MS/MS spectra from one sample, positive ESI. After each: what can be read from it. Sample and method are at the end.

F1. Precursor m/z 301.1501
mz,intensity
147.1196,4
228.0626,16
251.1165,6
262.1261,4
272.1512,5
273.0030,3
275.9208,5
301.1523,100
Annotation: Likely santacruzamate A, CCOC(=O)NCCCC(=O)NCCc1ccccc1 (C15H22N2O3, [M+Na]+). Another ion of the same compound would help confirm this. It comes off at 4.0 min.
Assigned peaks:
301.1523 C15H22N2NaO3+ precursor
228.0626 C11H11NNaO3+ (C4H11N lost)

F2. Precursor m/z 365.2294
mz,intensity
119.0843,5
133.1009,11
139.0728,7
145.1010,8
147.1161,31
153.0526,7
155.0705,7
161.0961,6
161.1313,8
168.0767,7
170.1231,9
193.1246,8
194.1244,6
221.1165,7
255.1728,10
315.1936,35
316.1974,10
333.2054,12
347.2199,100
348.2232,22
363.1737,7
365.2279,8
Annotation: Ion C21H33O5+, likely [M+H]+ of C21H32O5; structure open. It comes off at 4.3 min.
Assigned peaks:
347.2199 C21H31O4+ (H2O lost)
333.2054 C20H29O4+ (CH4O lost)
315.1936 C20H27O3+ (CH6O2 lost)
255.1728 C18H23O+ (C3H10O4 lost)
221.1165 C13H17O3+ (C8H16O2 lost)
193.1246 C12H17O2+ (C9H16O3 lost)
161.1313 C12H17+
161.0961 C11H13O+
155.0705 C8H11O3+
147.1161 C11H15+
145.1010 C11H13+
133.1009 C10H13+
119.0843 C9H11+

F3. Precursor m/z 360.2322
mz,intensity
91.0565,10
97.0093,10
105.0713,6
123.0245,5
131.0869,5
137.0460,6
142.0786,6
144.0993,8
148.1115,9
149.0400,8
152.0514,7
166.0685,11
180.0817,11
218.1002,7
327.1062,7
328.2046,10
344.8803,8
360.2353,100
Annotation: Best ion formula, uncertain: C22H34NOS+. This scan alone may not settle the call. It comes off at 5.8 min.
Assigned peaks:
360.2353 C22H34NOS+ precursor
218.1002 C13H16NS+ (C9H18O lost)
180.0817 C13H10N+ (C9H24OS lost)
166.0685 C9H12NS+ (C13H22O lost)
148.1115 C10H14N+
131.0869 C10H11+
105.0713 C8H9+
97.0093 C5H5S+
91.0565 C4H11S+
Chance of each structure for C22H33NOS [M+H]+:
Curacin D, C=CCC(CCC=CC=CCCC=CC1CSC(C2CC2C)=N1)OC 0.27
C=CCC(CCC(C)=CC=CCCC=CC1CSC(C2CC2)=N1)OC 0.05
something else 0.68

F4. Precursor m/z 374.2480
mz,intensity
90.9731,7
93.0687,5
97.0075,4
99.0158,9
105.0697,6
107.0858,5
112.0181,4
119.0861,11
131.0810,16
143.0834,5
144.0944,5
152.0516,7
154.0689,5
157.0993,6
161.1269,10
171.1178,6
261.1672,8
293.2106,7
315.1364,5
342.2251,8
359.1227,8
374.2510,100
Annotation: Ion C23H36NOS+, likely [M+H]+ of C23H35NOS; structure open. It comes off at 7.0 min.
Assigned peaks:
374.2510 C23H36NOS+ precursor
342.2251 C22H32NS+ (CH4O lost)
261.1672 C17H25S+ (C6H11NO lost)
171.1178 C13H15+
154.0689 C8H12NS+
152.0516 C8H10NS+
119.0861 C9H11+
107.0858 C8H11+
105.0697 C8H9+
93.0687 C7H9+
Chance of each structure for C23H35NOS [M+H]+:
Curacin A, C=CCC(CCC(C)=CC=CCCC=CC1CSC(C2CC2C)=N1)OC 0.46
C=CCCC1=NC(C=CCCC=CC=C(C)CCC(CC=C)OC)CS1 0.12
C=C1C=C2C(CSCCN)CC3C4CCC(=O)C4(C)CCC3C2(C)CC1 0.06
something else 0.36

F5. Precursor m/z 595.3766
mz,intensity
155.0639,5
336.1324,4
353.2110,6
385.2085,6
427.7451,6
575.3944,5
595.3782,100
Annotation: Best ion formula, uncertain: C31H56NaO9+. Another ion of the same compound would help confirm this. It comes off at 7.5 min.

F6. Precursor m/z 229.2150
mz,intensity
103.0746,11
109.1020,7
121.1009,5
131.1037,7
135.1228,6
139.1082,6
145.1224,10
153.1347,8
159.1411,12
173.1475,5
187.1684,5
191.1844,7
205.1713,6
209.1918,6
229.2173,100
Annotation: Best ion formula, uncertain: C14H29O2+. It comes off at 9.0 min.

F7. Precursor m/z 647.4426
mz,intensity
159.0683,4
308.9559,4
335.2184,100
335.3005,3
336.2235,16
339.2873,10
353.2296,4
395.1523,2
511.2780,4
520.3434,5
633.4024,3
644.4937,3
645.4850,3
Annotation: Best ion formula, uncertain: C36H64NaO8+. It comes off at 9.9 min.

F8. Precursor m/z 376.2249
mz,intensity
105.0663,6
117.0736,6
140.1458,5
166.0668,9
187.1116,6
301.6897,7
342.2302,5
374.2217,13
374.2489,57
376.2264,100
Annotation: Composition C20H35NNaO2S+; not identified further. Another ion of the same compound would help confirm this. It comes off at 11.6 min.

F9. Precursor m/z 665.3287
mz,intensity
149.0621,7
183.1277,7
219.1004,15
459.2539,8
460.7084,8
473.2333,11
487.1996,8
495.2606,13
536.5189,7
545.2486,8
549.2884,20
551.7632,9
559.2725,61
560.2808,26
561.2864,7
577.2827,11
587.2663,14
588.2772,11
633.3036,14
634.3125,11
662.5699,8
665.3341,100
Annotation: Ion C39H45N4O6+, likely [M+H]+ of C39H44N4O6; structure open. This scan alone may not settle the call. It comes off at 11.7 min.
Assigned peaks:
665.3341 C39H45N4O6+ precursor
633.3036 C38H41N4O5+ (CH4O lost)
588.2772 C38H38NO5+ (CH7N3O lost)
587.2663 C36H35N4O4+ (C3H10O2 lost)
577.2827 C35H37N4O4+ (C4H8O2 lost)
559.2725 C35H35N4O3+ (C4H10O3 lost)
549.2884 C34H37N4O3+ (C5H8O3 lost)
219.1004 C13H15O3+

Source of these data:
Source: Cyanobacteria
Acquired on: maXis
Preparation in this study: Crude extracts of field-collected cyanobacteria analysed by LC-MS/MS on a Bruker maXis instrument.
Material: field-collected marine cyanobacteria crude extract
Method: maXis LC-MS/MS
Project: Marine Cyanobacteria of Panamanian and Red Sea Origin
Tags: cyanobacteria
Repository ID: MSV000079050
